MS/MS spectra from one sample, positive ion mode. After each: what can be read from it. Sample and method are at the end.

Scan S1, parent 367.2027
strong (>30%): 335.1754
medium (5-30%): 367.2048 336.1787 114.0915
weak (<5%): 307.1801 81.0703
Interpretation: Fragments with one fitting formula: 114.0915 C6H12NO+. No confident formula. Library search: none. RT = 163 s

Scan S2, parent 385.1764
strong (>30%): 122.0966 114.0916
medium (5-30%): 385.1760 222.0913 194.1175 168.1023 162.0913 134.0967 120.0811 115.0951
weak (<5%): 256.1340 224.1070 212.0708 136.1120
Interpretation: Fragments with one fitting formula: 168.1023 C9H14NO2+, 134.0967 C9H12N+, 122.0966 C8H12N+, 120.0811 C8H10N+, 114.0916 C6H12NO+. No confident formula. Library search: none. RT = 164 s

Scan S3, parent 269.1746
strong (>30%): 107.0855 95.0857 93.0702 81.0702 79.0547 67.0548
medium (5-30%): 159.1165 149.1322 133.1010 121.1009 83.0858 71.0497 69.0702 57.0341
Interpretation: Fragments with one fitting formula: 149.1322 C11H17+, 107.0855 C8H11+, 95.0857 C7H11+, 93.0702 C7H9+, 83.0858 C6H11+, 81.0702 C6H9+, 79.0547 C6H7+, 71.0497 C4H7O+, 69.0702 C5H9+, 67.0548 C5H7+, 57.0341 C3H5O+. No confident formula. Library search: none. RT = 169 s

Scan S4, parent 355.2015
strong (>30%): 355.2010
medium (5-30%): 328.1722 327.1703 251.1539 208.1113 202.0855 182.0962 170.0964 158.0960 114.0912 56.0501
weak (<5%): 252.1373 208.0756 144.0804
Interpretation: Fragments with one fitting formula: 170.0964 C12H12N+, 158.0960 C11H12N+, 144.0804 C10H10N+, 114.0912 C6H12NO+, 56.0501 C3H6N+. No confident formula. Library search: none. RT = 170 s

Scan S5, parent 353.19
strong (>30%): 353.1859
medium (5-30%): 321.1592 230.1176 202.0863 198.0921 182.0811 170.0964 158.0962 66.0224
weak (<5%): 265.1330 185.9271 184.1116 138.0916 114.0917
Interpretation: Fragments with one fitting formula: 158.0962 C11H12N+, 138.0916 C8H12NO+, 114.0917 C6H12NO+. No confident formula. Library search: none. RT = 171 s

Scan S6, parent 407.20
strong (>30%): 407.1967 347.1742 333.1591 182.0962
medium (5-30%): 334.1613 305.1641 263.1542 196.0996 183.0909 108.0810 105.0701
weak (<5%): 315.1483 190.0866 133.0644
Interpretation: Fragments with one fitting formula: 108.0810 C7H10N+, 105.0701 C8H9+. No confident formula. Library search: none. RT = 182 s

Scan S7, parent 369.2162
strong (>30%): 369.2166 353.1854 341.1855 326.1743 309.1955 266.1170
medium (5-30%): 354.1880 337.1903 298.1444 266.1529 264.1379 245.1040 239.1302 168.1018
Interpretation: No confident formula. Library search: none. RT = 185 s

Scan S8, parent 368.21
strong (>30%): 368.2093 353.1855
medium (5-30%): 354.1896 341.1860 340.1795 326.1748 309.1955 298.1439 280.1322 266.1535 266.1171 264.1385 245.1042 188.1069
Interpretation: No confident formula. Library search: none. RT = 185 s

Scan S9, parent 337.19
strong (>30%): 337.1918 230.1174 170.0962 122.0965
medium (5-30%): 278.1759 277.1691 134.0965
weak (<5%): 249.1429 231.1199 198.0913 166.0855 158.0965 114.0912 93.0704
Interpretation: Fragments with one fitting formula: 170.0962 C12H12N+, 134.0965 C9H12N+, 122.0965 C8H12N+. No confident formula. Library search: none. RT = 186 s

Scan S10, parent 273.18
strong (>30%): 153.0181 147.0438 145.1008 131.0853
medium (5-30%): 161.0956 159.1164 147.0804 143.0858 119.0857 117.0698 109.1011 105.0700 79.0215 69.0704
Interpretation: Fragments with one fitting formula: 109.1011 C8H13+, 69.0704 C5H9+. No confident formula. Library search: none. RT = 187 s

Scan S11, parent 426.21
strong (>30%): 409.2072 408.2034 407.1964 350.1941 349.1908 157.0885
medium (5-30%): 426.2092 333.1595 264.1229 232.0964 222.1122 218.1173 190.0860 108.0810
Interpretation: Likely formula C24H28N2O5 ([M+H]+, ion C24H29N2O5+). What was isolated is the M+1 isotope of that ion. Confidence 0.78. RT = 188 s

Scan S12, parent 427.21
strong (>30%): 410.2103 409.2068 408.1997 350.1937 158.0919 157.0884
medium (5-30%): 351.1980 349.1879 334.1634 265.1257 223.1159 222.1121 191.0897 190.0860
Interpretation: No confident formula. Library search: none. RT = 188 s

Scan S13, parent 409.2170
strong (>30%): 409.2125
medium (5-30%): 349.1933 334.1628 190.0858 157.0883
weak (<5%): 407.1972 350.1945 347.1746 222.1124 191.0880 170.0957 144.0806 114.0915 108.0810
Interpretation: Fragments with one fitting formula: 144.0806 C10H10N+, 114.0915 C6H12NO+, 108.0810 C7H10N+. No confident formula. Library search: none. RT = 189 s

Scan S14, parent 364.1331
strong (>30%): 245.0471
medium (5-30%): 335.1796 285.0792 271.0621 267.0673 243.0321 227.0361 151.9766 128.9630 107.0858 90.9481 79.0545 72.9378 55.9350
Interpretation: Fragments with one fitting formula: 107.0858 C8H11+, 79.0545 C6H7+. No confident formula. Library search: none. RT = 200 s

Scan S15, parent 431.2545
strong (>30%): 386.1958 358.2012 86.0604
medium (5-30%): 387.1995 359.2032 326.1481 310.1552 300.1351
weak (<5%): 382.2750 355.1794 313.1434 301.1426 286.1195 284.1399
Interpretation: Fragments with one fitting formula: 86.0604 C4H8NO+. No confident formula. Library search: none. RT = 211 s

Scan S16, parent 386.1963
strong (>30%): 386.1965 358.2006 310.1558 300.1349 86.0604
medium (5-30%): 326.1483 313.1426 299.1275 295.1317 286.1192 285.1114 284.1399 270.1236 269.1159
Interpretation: Fragments with one fitting formula: 86.0604 C4H8NO+. No confident formula. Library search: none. RT = 214 s

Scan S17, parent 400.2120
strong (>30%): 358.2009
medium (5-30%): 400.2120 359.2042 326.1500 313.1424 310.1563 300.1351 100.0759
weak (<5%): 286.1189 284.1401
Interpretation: Fragments with one fitting formula: 100.0759 C5H10NO+. No confident formula. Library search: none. RT = 216 s

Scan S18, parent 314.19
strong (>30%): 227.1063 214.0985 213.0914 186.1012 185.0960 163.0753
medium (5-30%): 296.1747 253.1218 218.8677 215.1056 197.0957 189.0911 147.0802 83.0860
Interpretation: Probably not a sample metabolite as such: calcium adduct ion, CaC17H31ONa+. Confidence 0.50. RT = 221 s

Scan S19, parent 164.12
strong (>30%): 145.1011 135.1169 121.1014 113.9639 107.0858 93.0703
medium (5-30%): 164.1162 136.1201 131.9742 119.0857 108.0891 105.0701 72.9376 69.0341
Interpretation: Fragments with one fitting formula: 119.0857 C9H11+, 107.0858 C8H11+, 105.0701 C8H9+, 93.0703 C7H9+. No confident formula. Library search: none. RT = 223 s

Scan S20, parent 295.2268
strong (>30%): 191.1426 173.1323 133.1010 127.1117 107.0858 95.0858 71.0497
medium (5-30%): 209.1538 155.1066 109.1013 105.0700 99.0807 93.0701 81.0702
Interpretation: Fragments with one fitting formula: 155.1066 C9H15O2+, 127.1117 C8H15O+, 109.1013 C8H13+, 107.0858 C8H11+, 105.0700 C8H9+, 99.0807 C6H11O+, 95.0858 C7H11+, 93.0701 C7H9+, 81.0702 C6H9+, 71.0497 C4H7O+. No confident formula. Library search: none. RT = 229 s

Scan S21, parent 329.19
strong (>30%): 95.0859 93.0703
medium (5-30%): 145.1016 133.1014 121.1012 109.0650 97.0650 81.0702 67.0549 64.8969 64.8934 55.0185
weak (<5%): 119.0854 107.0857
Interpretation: Fragments with one fitting formula: 109.0650 C7H9O+, 97.0650 C6H9O+, 95.0859 C7H11+, 93.0703 C7H9+, 81.0702 C6H9+, 67.0549 C5H7+, 55.0185 C3H3O+. No confident formula. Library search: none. RT = 249 s

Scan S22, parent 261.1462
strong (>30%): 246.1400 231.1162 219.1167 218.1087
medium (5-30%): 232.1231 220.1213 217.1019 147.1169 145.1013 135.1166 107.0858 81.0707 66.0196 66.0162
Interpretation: Fragments with one fitting formula: 107.0858 C8H11+. No confident formula. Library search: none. RT = 251 s

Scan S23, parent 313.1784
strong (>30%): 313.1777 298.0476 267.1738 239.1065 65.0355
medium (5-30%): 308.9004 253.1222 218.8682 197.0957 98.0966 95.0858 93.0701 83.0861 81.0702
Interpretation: Fragments with one fitting formula: 98.0966 C6H12N+, 95.0858 C7H11+, 93.0701 C7H9+, 83.0861 C6H11+, 81.0702 C6H9+. No confident formula. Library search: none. RT = 267 s

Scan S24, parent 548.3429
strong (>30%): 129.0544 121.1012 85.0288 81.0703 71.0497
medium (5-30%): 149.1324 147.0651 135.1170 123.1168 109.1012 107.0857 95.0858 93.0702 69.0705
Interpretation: Fragments with one fitting formula: 149.1324 C11H17+, 129.0544 C6H9O3+, 123.1168 C9H15+, 109.1012 C8H13+, 107.0857 C8H11+, 95.0858 C7H11+, 93.0702 C7H9+, 85.0288 C4H5O2+, 81.0703 C6H9+, 71.0497 C4H7O+, 69.0705 C5H9+. No confident formula. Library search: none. RT = 268 s

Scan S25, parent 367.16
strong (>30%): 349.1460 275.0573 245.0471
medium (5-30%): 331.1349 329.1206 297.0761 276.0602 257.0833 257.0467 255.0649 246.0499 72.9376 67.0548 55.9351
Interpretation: Fragments with one fitting formula: 67.0548 C5H7+. No confident formula. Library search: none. RT = 274 s

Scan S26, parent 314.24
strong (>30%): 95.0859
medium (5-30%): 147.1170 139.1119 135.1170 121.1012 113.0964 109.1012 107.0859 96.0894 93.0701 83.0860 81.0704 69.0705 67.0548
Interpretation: Fragments with one fitting formula: 113.0964 C7H13O+, 109.1012 C8H13+, 107.0859 C8H11+, 95.0859 C7H11+, 93.0701 C7H9+, 83.0860 C6H11+, 81.0704 C6H9+, 69.0705 C5H9+, 67.0548 C5H7+. No confident formula. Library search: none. RT = 274 s

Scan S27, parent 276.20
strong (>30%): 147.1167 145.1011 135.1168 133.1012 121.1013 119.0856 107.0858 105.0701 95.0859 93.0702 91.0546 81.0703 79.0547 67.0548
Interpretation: Fragments with one fitting formula: 67.0548 C5H7+. No confident formula. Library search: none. RT = 275 s

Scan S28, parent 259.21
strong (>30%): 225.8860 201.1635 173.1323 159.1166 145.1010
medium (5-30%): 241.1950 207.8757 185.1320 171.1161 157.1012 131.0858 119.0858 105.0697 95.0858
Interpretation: No confident formula. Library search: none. RT = 285 s

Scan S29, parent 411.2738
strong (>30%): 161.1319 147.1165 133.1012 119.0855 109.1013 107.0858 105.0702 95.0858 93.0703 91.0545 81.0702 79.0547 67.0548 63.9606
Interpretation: Fragments with one fitting formula: 119.0855 C9H11+, 109.1013 C8H13+, 107.0858 C8H11+, 105.0702 C8H9+, 95.0858 C7H11+, 93.0703 C7H9+, 91.0545 C7H7+, 81.0702 C6H9+, 79.0547 C6H7+, 67.0548 C5H7+. No confident formula. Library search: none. RT = 286 s

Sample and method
Species: Euphorbiaceae
Instrument: Q-Exactive Plus
Preparation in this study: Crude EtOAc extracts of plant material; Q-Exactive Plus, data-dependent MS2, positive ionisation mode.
Setting: New Caledonia
Extract: ethyl acetate
Method: Q-Exactive Plus, ddMS2, positive mode
Material: plant crude extract
Study: New Caledonian Euphorbiaceae part1
